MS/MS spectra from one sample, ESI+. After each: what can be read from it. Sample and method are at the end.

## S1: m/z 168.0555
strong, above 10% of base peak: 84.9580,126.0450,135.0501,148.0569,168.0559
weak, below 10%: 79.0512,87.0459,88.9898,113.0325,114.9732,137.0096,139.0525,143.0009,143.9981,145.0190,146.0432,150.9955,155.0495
Mass differences fit C2H2O to 126.0450. No confident formula. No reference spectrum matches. It comes off at 2.5 min.

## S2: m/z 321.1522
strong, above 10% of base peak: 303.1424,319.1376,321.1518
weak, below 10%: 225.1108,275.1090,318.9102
Mass differences fit H2O to 303.1424. Formula candidates: C18H25O3S+ 0.36. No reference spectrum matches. It comes off at 2.4 min.

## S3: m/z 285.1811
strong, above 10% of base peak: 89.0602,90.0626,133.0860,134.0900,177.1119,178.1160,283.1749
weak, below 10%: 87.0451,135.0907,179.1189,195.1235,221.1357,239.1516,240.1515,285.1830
Tentative composition C14H25N2O4+. This ion alone may not settle the call. It comes off at 2.4 min.

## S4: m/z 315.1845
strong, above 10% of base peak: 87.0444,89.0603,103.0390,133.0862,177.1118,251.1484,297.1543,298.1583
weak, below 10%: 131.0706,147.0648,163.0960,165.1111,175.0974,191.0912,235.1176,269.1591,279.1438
Probably not a sample metabolite as such: magnesium adduct ion, MgC15H31O3S+. It comes off at 2.4 min.

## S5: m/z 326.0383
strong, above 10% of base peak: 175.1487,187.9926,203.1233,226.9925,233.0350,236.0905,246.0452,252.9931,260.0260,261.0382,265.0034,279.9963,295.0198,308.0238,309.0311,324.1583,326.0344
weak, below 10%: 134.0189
Mass differences fit C2H6O to 279.9963. No confident formula. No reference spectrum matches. It comes off at 2.4 min.

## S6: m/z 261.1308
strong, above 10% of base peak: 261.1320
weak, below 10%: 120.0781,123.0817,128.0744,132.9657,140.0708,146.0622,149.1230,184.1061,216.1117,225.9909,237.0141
Tentative composition C10H22NaO6+. This ion alone may not settle the call. It comes off at 2.4 min.

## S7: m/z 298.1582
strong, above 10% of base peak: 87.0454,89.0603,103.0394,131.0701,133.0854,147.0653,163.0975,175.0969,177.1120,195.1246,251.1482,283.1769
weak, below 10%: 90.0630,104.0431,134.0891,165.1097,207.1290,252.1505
Fragments with one fitting formula: 89.0603 C4H9O2+. No confident formula. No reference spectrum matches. It comes off at 2.5 min.

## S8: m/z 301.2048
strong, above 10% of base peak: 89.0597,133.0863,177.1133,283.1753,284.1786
Fragments with one fitting formula: 89.0597 C4H9O2+. No confident formula. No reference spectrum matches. It comes off at 2.4 min.

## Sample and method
Organism or sample type: Homo sapiens
MS platform: maXis impact HD
Study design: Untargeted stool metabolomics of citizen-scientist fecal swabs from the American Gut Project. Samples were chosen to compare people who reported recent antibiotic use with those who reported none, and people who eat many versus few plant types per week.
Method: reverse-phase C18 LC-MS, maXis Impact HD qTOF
Material: stool (fecal swab)
Extract: 90% ethanol-water
Title: American Gut Phase 1 - Metabolomics
Tags: human, stool, fecal, metabolome
